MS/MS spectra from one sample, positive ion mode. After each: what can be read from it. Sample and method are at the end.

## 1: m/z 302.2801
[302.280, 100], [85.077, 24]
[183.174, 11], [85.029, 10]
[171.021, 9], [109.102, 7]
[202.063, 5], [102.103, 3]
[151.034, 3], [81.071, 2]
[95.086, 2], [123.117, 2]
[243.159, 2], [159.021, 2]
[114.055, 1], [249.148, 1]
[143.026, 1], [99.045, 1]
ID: Small ions: 102.103 C4H12N3+, 95.086 C7H11+, 85.077 C4H9N2+, 85.029 C4H5O2+, 81.071 C6H9+. Candidate ion formulas, none certain: C16H36N3O2+ (score 0.28, explains 63%). Retention time: 6.7 min.

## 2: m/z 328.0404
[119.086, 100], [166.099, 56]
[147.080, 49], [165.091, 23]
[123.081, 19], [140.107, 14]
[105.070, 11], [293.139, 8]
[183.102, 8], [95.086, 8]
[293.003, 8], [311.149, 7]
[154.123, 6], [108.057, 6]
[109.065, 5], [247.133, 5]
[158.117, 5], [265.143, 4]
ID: Small ions: 123.081 C8H11O+, 119.086 C9H11+, 109.065 C7H9O+, 105.070 C8H9+, 95.086 C7H11+. Candidate ion formulas, none certain: C14H15ClNO4S+ (score 0.41, explains 76%). Retention time: 6.7 min.

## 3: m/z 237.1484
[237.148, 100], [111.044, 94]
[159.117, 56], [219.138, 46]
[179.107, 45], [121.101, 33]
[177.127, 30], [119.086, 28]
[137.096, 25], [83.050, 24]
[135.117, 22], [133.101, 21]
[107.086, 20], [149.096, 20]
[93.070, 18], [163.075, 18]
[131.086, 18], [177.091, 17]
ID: Neutral losses: H2O to 219.138, C2H4O2 to 177.127. Small ions: 149.096 C10H13O+, 137.096 C9H13O+, 135.117 C10H15+, 133.101 C10H13+, 131.086 C10H11+, 121.101 C9H13+, 119.086 C9H11+, 111.044 C6H7O2+, 107.086 C8H11+, 93.070 C7H9+, 83.050 C5H7O+. Retention time: 6.8 min.

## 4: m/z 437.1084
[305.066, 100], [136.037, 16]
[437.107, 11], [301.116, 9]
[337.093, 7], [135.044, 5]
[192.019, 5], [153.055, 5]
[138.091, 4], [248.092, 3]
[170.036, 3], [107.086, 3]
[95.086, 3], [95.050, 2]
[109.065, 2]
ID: Neutral losses: C5H8O4 to 305.066. Retention time: 6.8 min.

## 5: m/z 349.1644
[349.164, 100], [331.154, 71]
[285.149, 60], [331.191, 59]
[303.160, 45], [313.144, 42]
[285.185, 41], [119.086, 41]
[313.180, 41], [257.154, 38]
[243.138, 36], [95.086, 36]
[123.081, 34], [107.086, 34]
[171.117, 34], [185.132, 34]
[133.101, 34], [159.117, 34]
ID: C19H25O6+; most likely C19H24O6 as [M+H]+. No structure assigned. Retention time: 6.8 min.
Annotated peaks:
m/z 349.164 C19H25O6+ (precursor)
m/z 331.154 C19H23O5+ (H2O lost)
m/z 313.144 C19H21O4+ (2 H2O lost)
m/z 303.160 C18H23O4+ (CH2O2 lost)
m/z 285.149 C18H21O3+ (CH2O2 + H2O lost)
m/z 257.154 C17H21O2+ (C2H4O4 lost)
m/z 243.138 C16H19O2+
m/z 185.132 C14H17+
m/z 171.117 C13H15+
m/z 159.117 C12H15+
m/z 133.101 C10H13+
m/z 123.081 C8H11O+
m/z 119.086 C9H11+
m/z 107.086 C8H11+
m/z 95.086 C7H11+

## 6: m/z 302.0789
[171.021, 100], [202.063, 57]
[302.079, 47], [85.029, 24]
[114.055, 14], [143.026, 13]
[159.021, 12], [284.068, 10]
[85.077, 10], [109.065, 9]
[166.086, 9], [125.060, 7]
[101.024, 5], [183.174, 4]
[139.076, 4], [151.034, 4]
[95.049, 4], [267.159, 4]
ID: Ion formula probably C13H17ClNO5+. Retention time: 6.8 min.
Annotated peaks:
m/z 302.079 C13H17ClNO5+ (precursor)
m/z 284.068 C13H15ClNO4+ (H2O lost)
m/z 202.063 C9H13ClNO2+
m/z 171.021 C8H8ClO2+
m/z 166.086 C9H12NO2+
m/z 159.021 C7H8ClO2+
m/z 143.026 C7H8ClO+
m/z 139.076 C8H11O2+
m/z 125.060 C7H9O2+
m/z 114.055 C5H8NO2+
m/z 109.065 C7H9O+
m/z 101.024 C4H5O3+
m/z 85.029 C4H5O2+

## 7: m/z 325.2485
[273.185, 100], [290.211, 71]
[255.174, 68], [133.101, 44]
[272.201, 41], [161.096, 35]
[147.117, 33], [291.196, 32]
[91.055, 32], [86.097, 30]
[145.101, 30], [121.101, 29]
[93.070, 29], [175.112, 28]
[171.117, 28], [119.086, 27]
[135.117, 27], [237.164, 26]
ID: Ion formula probably C18H33N2O3+. The call may need more than this one scan. Retention time: 6.8 min.
Annotated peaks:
m/z 175.112 C12H15O+
m/z 171.117 C13H15+
m/z 161.096 C11H13O+
m/z 147.117 C11H15+
m/z 145.101 C11H13+
m/z 135.117 C10H15+
m/z 133.101 C10H13+
m/z 121.101 C9H13+
m/z 119.086 C9H11+
m/z 93.070 C7H9+
m/z 91.055 C7H7+
m/z 86.097 C5H12N+

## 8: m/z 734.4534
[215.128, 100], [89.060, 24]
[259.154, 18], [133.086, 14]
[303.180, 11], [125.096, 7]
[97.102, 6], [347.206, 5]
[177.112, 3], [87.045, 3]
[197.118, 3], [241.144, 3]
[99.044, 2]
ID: C33H68NO16+; most likely C33H64O16 as [M+NH4]+. No structure assigned. Retention time: 6.9 min.
Annotated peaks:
m/z 259.154 C13H23O5+
m/z 215.128 C11H19O4+
m/z 133.086 C6H13O3+
m/z 125.096 C8H13O+
m/z 97.102 C7H13+
m/z 89.060 C4H9O2+

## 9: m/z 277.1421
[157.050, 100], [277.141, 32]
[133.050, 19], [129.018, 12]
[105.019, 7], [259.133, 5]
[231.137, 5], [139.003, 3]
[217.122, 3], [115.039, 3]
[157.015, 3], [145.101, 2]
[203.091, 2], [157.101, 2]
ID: Ion formula probably C14H22NaO4+. This scan alone may not settle the call. Retention time: 6.9 min.
Annotated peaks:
m/z 277.141 C14H22NaO4+ (precursor)
m/z 157.050 C7H9O4+
m/z 133.050 C5H9O4+
m/z 129.018 C5H5O4+
m/z 105.019 C3H5O4+

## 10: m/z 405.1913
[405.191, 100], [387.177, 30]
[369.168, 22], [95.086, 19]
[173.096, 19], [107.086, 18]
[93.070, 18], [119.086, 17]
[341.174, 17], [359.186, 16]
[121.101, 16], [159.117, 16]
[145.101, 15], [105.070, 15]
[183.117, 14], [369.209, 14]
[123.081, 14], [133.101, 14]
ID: C22H29O7+; most likely C22H28O7 as [M+H]+. No structure assigned. Retention time: 7.0 min.
Annotated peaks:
m/z 405.191 C22H29O7+ (precursor)
m/z 359.186 C21H27O5+ (CH2O2 lost)
m/z 183.117 C14H15+
m/z 173.096 C12H13O+
m/z 159.117 C12H15+
m/z 145.101 C11H13+
m/z 133.101 C10H13+
m/z 123.081 C8H11O+
m/z 121.101 C9H13+
m/z 119.086 C9H11+
m/z 107.086 C8H11+
m/z 105.070 C8H9+
m/z 95.086 C7H11+
m/z 93.070 C7H9+

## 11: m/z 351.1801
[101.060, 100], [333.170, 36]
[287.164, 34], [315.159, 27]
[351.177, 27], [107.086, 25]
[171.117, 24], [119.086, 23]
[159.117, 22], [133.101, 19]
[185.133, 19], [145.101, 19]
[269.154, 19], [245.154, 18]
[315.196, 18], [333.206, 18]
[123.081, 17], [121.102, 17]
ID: C19H27O6+; most likely C19H26O6 as [M+H]+. No structure assigned. Retention time: 7.1 min.
Annotated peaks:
m/z 351.177 C19H27O6+ (precursor)
m/z 333.170 C19H25O5+ (H2O lost)
m/z 269.154 C18H21O2+ (CH6O4 lost)
m/z 245.154 C16H21O2+
m/z 185.133 C14H17+
m/z 171.117 C13H15+
m/z 159.117 C12H15+
m/z 145.101 C11H13+
m/z 133.101 C10H13+
m/z 123.081 C8H11O+
m/z 121.102 C9H13+
m/z 119.086 C9H11+
m/z 107.086 C8H11+
m/z 101.060 C5H9O2+

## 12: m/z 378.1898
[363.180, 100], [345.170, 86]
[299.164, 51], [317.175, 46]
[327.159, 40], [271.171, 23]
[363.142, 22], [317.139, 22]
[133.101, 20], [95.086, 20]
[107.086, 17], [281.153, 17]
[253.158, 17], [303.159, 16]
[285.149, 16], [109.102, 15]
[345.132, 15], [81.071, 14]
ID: Ion formula probably C20H28NO6+. Retention time: 7.2 min.

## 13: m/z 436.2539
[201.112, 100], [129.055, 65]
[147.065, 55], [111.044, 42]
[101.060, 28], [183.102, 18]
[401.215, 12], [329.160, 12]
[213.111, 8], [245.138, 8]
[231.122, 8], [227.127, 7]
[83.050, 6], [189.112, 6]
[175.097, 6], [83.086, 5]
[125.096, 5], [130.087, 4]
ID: [M+NH4]+ of C20H34O9; best candidate, uncertain: (AA-BD)2 linear, O=C(O)CCCCC(=O)OCCCCOC(=O)CCCCC(=O)OCCCCO. Retention time: 7.3 min.
Annotated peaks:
m/z 201.112 C10H17O4+
m/z 189.112 C9H17O4+
m/z 183.102 C10H15O3+
m/z 175.097 C8H15O4+
m/z 147.065 C6H11O4+
m/z 129.055 C6H9O3+
m/z 125.096 C8H13O+
m/z 111.044 C6H7O2+
m/z 101.060 C5H9O2+
m/z 83.086 C6H11+
m/z 83.050 C5H7O+
Possible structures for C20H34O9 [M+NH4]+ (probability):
(AA-BD)2 linear, O=C(O)CCCCC(=O)OCCCCOC(=O)CCCCC(=O)OCCCCO, p=0.60
none of these, p=0.40

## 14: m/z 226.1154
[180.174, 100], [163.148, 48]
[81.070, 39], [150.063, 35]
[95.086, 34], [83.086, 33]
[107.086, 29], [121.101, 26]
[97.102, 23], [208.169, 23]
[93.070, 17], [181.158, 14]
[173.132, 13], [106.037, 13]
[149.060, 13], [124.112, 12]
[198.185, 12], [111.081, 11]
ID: Ion formula probably C12H17O4+. What was isolated is the M+1 isotope of that ion. Retention time: 7.3 min.

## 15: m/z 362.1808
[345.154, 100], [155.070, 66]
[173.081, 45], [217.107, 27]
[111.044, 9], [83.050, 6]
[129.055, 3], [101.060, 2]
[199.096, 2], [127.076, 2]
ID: [M+NH4]+ of C16H24O8; best candidate, uncertain: 1,4,11,14-tetraoxacycloicosane-5,10,15,20-tetrone, O=C1CCCCC(=O)OCCOC(=O)CCCCC(=O)OCCO1. Retention time: 7.3 min.
Annotated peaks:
m/z 345.154 C16H25O8+ (NH3 lost)
m/z 217.107 C10H17O5+
m/z 173.081 C8H13O4+
m/z 155.070 C8H11O3+
m/z 111.044 C6H7O2+
m/z 83.050 C5H7O+
Possible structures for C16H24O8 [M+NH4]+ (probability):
1,4,11,14-tetraoxacycloicosane-5,10,15,20-tetrone, O=C1CCCCC(=O)OCCOC(=O)CCCCC(=O)OCCO1, p=0.54
1,6,11,16-tetraoxacycloicosane-2,5,12,15-tetrone, O=C1CCC(=O)OCCCCOC(=O)CCC(=O)OCCCCO1, p=0.03
none of these, p=0.43

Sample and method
Source given for the study: environmental samples
MS platform: Q Exactive
Preparation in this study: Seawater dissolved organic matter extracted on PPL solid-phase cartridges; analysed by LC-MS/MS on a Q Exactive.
Extract: PPL solid phase extraction
Material: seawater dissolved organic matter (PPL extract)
Setting: coastal survey (MBHUI)
Project: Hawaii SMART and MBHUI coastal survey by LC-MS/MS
Tags: DOM, Hawaii, Non-targeted LC-MS/MS
